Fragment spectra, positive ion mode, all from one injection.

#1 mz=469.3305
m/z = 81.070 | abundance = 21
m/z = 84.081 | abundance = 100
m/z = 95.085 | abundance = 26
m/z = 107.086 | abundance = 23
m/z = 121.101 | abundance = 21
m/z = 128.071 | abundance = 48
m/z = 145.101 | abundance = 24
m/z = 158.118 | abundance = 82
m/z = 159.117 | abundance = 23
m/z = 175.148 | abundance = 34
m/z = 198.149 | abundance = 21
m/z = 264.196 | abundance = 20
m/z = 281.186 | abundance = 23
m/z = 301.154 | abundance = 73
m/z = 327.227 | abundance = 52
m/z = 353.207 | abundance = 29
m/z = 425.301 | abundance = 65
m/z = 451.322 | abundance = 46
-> Neutral losses: H2O to 451.322. By mass alone: 159.117 C12H15+, 158.118 C8H16NO2+, 145.101 C11H13+, 128.071 C6H10NO2+, 121.101 C9H13+, 107.086 C8H11+, 95.085 C7H11+, 84.081 C5H10N+, 81.070 C6H9+. No confident formula. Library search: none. tR 256 s.

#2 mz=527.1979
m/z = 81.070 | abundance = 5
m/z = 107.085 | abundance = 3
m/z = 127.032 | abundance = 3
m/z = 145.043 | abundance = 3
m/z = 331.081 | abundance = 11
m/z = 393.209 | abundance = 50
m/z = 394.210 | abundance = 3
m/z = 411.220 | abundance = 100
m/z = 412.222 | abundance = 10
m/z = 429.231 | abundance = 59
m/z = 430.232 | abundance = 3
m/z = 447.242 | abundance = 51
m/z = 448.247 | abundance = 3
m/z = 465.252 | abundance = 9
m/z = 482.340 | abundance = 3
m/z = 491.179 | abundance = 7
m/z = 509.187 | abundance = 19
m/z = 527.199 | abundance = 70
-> Neutral losses: H2O to 509.187, SO3 to 447.242. By mass alone: 81.070 C6H9+. No confident formula. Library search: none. tR 258 s.

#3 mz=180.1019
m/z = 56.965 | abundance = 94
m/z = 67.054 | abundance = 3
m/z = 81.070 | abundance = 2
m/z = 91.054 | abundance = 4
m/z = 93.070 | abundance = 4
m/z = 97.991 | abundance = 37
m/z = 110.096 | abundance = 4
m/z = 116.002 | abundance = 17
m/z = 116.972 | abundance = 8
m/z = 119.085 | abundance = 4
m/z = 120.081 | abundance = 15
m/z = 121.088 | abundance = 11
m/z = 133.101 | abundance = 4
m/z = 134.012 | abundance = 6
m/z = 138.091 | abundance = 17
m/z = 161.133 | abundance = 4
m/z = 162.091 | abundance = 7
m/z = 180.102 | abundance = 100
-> Ion formula C10H14NO2+; adduct and structure open. Some main peaks are unassigned, so the spectrum may be mixed. tR 255 s.

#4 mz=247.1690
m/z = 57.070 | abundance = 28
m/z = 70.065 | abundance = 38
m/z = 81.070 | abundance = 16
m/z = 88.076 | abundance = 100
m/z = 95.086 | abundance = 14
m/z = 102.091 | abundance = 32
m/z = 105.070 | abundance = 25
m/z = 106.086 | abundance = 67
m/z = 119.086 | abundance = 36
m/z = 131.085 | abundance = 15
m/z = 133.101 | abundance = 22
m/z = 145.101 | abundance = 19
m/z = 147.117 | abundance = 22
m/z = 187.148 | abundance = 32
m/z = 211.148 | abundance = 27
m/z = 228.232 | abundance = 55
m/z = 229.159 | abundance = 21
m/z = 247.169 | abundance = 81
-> Neutral losses: H2O to 229.159, 2 H2O to 211.148, C2H4O2 to 187.148. By mass alone: 147.117 C11H15+, 145.101 C11H13+, 133.101 C10H13+, 131.085 C10H11+, 119.086 C9H11+, 105.070 C8H9+, 95.086 C7H11+, 81.070 C6H9+, 70.065 C4H8N+, 57.070 C4H9+. No confident formula. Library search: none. tR 257 s.

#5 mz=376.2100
m/z = 67.055 | abundance = 16 | id = C5H7+
m/z = 79.054 | abundance = 18 | id = C6H7+
m/z = 81.070 | abundance = 23 | id = C6H9+
m/z = 91.054 | abundance = 9 | id = C7H7+
m/z = 93.070 | abundance = 24 | id = C7H9+
m/z = 95.085 | abundance = 23 | id = C7H11+
m/z = 107.085 | abundance = 15 | id = C8H11+
m/z = 119.086 | abundance = 10 | id = C9H11+
m/z = 133.101 | abundance = 16 | id = C10H13+
m/z = 134.060 | abundance = 21 | id = C8H8NO+
m/z = 159.117 | abundance = 23 | id = C12H15+
m/z = 216.103 | abundance = 15 | id = C13H14NO2+
m/z = 228.047 | abundance = 9
m/z = 312.196 | abundance = 100 | id = C20H26NO2+ (loss of CH2O2 + H2O)
m/z = 313.176 | abundance = 30
m/z = 330.206 | abundance = 36 | id = C20H28NO3+ (loss of CH2O2)
m/z = 357.271 | abundance = 78
m/z = 358.273 | abundance = 17
-> Tentative composition C21H30NO5+. tR 255 s.

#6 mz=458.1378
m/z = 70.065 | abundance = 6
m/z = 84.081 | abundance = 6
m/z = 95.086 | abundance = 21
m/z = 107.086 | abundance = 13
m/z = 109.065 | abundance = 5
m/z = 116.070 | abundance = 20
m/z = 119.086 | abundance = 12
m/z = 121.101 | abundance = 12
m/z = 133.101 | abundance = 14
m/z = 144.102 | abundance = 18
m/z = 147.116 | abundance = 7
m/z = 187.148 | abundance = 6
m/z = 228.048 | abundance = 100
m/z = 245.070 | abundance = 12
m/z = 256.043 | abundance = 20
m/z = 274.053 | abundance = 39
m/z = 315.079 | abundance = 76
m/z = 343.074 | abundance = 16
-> By mass alone: 147.116 C11H15+, 144.102 C7H14NO2+, 133.101 C10H13+, 121.101 C9H13+, 119.086 C9H11+, 116.070 C5H10NO2+, 109.065 C7H9O+, 107.086 C8H11+, 95.086 C7H11+, 84.081 C5H10N+, 70.065 C4H8N+. Tentative formulas, best first: C22H24N3O6S+ (96% of fragment height). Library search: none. tR 255 s.

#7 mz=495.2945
m/z = 67.054 | abundance = 5 | id = C5H7+
m/z = 81.070 | abundance = 6 | id = C6H9+
m/z = 84.081 | abundance = 4
m/z = 99.044 | abundance = 8 | id = C5H7O2+
m/z = 110.071 | abundance = 7
m/z = 121.101 | abundance = 4 | id = C9H13+
m/z = 147.116 | abundance = 5 | id = C11H15+
m/z = 157.101 | abundance = 5 | id = C12H13+
m/z = 163.111 | abundance = 4 | id = C11H15O+
m/z = 197.132 | abundance = 5 | id = C15H17+
m/z = 267.174 | abundance = 31 | id = C19H23O+
m/z = 285.184 | abundance = 20 | id = C19H25O2+
m/z = 303.195 | abundance = 100 | id = C19H27O3+
m/z = 304.197 | abundance = 4
m/z = 321.206 | abundance = 15 | id = C19H29O4+
m/z = 364.239 | abundance = 4
m/z = 415.244 | abundance = 5
m/z = 477.416 | abundance = 4
-> Ion C27H43O8+, likely [M+H]+ of C27H42O8; structure open. Class: Steroids and steroid derivatives. A better scan would help confirm this. tR 259 s.

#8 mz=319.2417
m/z = 81.070 | abundance = 3 | id = C6H9+
m/z = 93.070 | abundance = 4 | id = C7H9+
m/z = 95.086 | abundance = 4 | id = C7H11+
m/z = 105.070 | abundance = 4 | id = C8H9+
m/z = 107.086 | abundance = 3 | id = C8H11+
m/z = 119.086 | abundance = 2 | id = C9H11+
m/z = 121.101 | abundance = 4 | id = C9H13+
m/z = 131.086 | abundance = 3 | id = C10H11+
m/z = 145.101 | abundance = 2 | id = C11H13+
m/z = 159.117 | abundance = 4 | id = C12H15+
m/z = 173.133 | abundance = 3 | id = C13H17+
m/z = 209.132 | abundance = 39 | id = C16H17+
m/z = 211.148 | abundance = 3 | id = C16H19+
m/z = 223.148 | abundance = 9 | id = C17H19+ (loss of C7H12)
m/z = 225.164 | abundance = 2 | id = C17H21+ (loss of C7H10)
m/z = 237.164 | abundance = 4 | id = C18H21+ (loss of C6H10)
m/z = 263.180 | abundance = 5 | id = C20H23+ (loss of C4H8)
m/z = 319.242 | abundance = 100 | id = C24H31+ precursor
-> Tentative composition C24H31+. A better scan would help confirm this. tR 257 s.

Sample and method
Organism or sample type: Mus musculus
Acquired on: Q Exactive
Method: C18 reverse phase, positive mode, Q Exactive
Time: pre sleep deprivation
Strain: C57BL/6N
Extract: methanol-water (1:1)
Sleep: sleep deprivation
Latitude and longitude as deposited: 42.06 N, 87.67 W
Treatment: BBS (control)
Material: stool
Data set: ONR Primary - Stool
MassIVE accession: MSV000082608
